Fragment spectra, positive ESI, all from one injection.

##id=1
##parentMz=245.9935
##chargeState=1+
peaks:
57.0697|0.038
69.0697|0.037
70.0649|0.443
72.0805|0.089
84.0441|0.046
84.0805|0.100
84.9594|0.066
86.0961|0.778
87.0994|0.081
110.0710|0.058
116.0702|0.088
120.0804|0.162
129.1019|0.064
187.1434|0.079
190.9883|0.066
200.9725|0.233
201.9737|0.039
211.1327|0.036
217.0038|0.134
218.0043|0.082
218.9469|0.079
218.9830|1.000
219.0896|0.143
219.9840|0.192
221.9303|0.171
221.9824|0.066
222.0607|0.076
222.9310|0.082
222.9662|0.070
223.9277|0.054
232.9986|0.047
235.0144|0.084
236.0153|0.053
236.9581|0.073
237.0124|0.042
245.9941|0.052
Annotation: Mass differences fit HCN to 218.9830, CH3NO to 200.9725. RT 333 s.

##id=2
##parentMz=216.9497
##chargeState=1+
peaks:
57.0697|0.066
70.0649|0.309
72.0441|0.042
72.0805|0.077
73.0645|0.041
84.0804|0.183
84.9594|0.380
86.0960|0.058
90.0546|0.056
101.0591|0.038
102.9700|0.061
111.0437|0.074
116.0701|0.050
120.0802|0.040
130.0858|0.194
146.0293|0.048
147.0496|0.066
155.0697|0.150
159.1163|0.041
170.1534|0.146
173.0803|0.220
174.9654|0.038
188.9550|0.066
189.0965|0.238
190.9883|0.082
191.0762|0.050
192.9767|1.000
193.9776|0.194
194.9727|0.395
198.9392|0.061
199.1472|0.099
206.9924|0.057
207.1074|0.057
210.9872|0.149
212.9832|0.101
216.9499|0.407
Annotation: Not annotated. RT 336 s.

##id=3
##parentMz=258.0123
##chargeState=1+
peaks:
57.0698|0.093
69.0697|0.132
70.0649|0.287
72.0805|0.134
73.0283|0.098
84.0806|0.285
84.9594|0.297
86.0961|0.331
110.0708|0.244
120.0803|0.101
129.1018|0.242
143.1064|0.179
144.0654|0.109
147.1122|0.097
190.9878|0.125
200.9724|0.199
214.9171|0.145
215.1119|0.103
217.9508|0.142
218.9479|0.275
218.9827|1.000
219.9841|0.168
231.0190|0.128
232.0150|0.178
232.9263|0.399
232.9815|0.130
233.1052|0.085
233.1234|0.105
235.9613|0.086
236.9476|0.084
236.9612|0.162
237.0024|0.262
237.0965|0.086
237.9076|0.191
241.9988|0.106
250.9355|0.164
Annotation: Fragments with one fitting formula: 57.0698 C4H9+. RT 338 s.

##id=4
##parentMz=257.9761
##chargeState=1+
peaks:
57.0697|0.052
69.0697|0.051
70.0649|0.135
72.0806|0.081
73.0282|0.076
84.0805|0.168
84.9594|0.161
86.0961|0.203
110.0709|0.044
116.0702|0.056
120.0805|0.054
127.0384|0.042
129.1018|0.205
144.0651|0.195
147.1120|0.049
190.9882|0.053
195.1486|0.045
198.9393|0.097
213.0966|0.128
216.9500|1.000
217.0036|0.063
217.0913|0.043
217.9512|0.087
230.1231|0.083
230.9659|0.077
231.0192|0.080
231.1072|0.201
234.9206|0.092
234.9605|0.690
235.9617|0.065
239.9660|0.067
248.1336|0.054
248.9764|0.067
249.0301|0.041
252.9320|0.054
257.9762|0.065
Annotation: Fragments with one fitting formula: 57.0697 C4H9+. RT 337 s.

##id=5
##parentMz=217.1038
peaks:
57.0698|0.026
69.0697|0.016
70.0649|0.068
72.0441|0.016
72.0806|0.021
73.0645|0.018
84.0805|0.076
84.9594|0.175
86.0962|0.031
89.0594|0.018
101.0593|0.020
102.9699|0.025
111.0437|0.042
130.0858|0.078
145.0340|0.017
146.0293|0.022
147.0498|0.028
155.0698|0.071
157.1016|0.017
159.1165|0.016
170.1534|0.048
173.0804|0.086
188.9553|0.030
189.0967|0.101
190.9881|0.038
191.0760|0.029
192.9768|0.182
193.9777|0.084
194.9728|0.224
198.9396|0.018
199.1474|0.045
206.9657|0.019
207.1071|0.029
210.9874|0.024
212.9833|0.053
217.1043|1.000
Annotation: Fragments with one fitting formula: 173.0804 C8H13O4+, 159.1165 C12H15+, 89.0594 C4H9O2+, 86.0962 C5H12N+, 84.0805 C5H10N+, 73.0645 C4H9O+, 72.0441 C3H6NO+, 70.0649 C4H8N+, 57.0698 C4H9+. Possible markers: 84.0805 (lysine or pipecolate immonium), 70.0649 (proline immonium). RT 341 s.

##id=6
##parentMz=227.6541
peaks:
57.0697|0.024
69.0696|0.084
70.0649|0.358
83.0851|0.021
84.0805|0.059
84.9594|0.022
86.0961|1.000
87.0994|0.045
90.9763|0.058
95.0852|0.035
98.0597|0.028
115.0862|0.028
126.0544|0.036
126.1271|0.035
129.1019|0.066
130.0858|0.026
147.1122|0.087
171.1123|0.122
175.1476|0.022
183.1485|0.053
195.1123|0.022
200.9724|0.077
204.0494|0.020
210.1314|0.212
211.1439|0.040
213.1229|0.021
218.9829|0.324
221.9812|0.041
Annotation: No confident match or formula. RT 334 s.

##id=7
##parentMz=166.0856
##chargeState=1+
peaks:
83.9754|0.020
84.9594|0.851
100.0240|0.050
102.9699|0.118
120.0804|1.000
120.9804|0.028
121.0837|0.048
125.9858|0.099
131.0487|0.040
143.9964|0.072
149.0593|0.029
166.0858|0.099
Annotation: Likely Phenylalanine, NC(Cc1ccccc1)C(=O)O (C9H11NO2, [M+H]+). Class: Carboxylic acids and derivatives. A better scan would help confirm this. RT 340 s.
Candidates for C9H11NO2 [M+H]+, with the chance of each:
  Phenylalanine, NC(Cc1ccccc1)C(=O)O, p=0.86
  something else, p=0.14
Peaks:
  120.0804: C8H10N+ phenylalanine immonium
  131.0487: C9H7O+ loss of H2O + NH3
  166.0858: C9H12NO2+ precursor

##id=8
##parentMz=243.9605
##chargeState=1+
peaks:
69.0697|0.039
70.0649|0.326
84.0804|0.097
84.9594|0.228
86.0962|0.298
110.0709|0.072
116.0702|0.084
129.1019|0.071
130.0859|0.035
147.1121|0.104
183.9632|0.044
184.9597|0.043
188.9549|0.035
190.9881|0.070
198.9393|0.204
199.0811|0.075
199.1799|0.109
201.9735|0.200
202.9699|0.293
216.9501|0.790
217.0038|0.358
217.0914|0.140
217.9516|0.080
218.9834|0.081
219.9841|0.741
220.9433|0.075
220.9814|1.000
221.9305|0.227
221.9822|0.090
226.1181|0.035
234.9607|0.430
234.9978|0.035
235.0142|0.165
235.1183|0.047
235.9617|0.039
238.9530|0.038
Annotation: Likely inorganic or metal-containing ion. RT 343 s.

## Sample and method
Organism: Archangium primigenium
Acquired on: Orbitrap Fusion
Method: Orbitrap Fusion
Data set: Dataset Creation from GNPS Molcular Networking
Keywords: Archangium
Accession: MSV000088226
